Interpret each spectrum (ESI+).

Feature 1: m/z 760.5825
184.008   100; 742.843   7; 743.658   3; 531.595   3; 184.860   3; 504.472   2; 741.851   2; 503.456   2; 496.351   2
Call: Ion formula probably C42H83NO8P+. Retention 69.1 min.

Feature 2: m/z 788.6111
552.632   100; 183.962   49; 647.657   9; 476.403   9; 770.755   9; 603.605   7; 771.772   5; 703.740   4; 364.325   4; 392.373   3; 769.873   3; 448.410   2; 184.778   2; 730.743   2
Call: Ion formula probably C44H87NO8P+. This scan alone may not settle the call. Retention 68.1 min.

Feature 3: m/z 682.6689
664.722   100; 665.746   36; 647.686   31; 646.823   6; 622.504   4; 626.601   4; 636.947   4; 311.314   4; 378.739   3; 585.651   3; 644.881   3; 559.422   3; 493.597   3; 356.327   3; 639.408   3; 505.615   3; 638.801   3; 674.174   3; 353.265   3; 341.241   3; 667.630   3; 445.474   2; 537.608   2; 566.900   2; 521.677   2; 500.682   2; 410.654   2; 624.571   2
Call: Ion formula probably C43H88NO4+. This scan alone may not settle the call. Retention 68.5 min.

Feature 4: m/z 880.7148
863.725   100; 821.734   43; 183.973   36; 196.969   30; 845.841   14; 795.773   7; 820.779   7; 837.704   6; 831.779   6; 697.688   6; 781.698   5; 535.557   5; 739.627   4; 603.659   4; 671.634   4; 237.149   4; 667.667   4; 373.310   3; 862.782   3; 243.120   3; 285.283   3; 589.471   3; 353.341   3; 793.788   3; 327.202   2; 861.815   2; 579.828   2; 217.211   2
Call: Ion formula probably C52H99NO7P+. This scan alone may not settle the call. Some main peaks are unassigned, so the spectrum may be mixed. Retention 69.3 min.

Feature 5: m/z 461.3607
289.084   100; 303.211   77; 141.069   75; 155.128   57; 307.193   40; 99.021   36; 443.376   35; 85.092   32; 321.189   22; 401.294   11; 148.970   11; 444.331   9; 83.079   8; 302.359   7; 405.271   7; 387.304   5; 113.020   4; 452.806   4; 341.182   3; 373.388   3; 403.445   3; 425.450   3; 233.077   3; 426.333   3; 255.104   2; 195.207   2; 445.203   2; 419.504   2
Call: Ion formula probably C29H49O4+. This scan alone may not settle the call. Some main peaks are unassigned, so the spectrum may be mixed. Retention 68.0 min.

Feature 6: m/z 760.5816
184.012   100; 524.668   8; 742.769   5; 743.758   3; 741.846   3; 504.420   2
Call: Ion formula probably C42H83NO8P+. Retention 67.9 min.

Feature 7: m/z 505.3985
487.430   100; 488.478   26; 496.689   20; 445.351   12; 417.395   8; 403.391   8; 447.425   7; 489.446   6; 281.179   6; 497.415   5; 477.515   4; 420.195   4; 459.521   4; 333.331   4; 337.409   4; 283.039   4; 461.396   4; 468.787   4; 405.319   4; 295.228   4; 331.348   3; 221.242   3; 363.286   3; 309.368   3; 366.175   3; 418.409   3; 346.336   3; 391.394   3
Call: Ion formula probably C30H53N2O4+. This scan alone may not settle the call. Retention 68.9 min.

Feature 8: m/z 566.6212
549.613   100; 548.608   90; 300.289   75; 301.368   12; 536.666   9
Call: Ion formula probably C38H80NO+. Retention 68.9 min.

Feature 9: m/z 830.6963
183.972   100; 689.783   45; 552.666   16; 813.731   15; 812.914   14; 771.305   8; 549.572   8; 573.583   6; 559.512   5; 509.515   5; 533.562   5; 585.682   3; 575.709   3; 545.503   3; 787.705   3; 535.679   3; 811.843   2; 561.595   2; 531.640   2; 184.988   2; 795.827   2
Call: Ion formula probably C48H97NO7P+. This scan alone may not settle the call. Some main peaks are unassigned, so the spectrum may be mixed. Retention 68.9 min.

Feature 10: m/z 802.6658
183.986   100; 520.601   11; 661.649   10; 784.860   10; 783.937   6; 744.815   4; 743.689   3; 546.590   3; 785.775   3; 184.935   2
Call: Mass differences fit C2H8NO4P to 661.649. Ion formula probably C46H93NO7P+. This scan alone may not settle the call. Retention 68.6 min.

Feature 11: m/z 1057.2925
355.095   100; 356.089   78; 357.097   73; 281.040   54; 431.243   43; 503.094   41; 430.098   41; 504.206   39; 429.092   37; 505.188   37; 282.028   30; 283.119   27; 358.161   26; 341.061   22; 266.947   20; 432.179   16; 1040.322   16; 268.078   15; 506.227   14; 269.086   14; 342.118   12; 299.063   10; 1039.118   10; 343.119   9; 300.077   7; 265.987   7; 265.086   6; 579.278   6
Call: Likely siloxane background ion. This scan alone may not settle the call. Retention 68.3 min.

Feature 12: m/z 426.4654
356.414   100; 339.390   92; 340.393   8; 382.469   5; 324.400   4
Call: Ion formula C28H60NO+; adduct and structure open. This scan alone may not settle the call. Retention 68.3 min.

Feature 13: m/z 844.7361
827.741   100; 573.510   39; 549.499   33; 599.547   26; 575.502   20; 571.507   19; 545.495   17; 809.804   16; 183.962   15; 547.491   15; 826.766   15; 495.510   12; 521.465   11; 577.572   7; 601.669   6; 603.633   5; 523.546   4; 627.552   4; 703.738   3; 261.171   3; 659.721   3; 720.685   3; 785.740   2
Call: Fragments: 575.502 C37H67O4+, 573.510 C34H69O6+, 571.507 C38H67O3+. Ion formula probably C53H98NO6+. Retention 69.3 min.

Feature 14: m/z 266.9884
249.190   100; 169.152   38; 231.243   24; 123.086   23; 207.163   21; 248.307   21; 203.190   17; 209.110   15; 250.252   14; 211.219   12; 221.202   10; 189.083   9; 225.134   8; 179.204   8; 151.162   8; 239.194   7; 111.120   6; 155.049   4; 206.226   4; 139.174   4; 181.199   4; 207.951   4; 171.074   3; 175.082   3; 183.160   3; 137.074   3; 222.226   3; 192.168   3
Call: Likely inorganic or metal-containing ion. This scan alone may not settle the call. Retention 68.5 min.

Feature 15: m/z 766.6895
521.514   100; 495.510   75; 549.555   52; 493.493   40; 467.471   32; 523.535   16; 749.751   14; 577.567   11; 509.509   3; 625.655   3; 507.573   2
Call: Ion formula C47H92NO6+; adduct and structure open. This scan alone may not settle the call. Retention 68.7 min.

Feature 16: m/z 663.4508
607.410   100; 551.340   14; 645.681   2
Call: Ion formula C42H64O4P+; adduct and structure open. This scan alone may not settle the call. Retention 68.5 min.

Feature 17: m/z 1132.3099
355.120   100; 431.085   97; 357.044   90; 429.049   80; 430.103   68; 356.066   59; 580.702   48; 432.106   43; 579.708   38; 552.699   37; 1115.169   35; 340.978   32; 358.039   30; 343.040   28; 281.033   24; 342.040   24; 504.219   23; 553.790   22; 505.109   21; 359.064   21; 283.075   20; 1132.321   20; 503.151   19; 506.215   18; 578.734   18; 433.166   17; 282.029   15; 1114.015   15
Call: Likely siloxane background ion. This scan alone may not settle the call. Retention 69.0 min.

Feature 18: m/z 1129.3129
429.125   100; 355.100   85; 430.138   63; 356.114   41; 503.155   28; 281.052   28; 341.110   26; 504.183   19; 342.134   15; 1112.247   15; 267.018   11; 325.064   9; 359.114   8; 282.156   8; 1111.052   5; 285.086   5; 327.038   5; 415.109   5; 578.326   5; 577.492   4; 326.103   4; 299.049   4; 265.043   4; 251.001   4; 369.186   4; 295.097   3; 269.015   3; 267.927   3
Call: Likely siloxane background ion. This scan alone may not settle the call. Retention 69.0 min.

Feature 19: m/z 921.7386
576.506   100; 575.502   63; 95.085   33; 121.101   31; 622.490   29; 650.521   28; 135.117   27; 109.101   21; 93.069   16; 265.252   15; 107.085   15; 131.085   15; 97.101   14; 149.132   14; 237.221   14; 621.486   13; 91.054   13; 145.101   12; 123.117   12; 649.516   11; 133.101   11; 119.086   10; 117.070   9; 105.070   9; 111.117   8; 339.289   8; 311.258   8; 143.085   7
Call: Fragments with one fitting formula: 135.117 C10H15+, 121.101 C9H13+, 95.085 C7H11+. Formula: undetermined. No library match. Retention 69.4 min.

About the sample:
Source: Homo sapiens
Acquired on: LTQ Orbitrap Velos
Study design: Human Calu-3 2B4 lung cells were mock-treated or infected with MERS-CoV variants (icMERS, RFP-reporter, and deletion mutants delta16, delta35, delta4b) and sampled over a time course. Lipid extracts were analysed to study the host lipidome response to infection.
Time: 0 hours
Treatment: mock infection
Method: lipidomics, positive mode
Material: Calu-3 2B4 cells
Data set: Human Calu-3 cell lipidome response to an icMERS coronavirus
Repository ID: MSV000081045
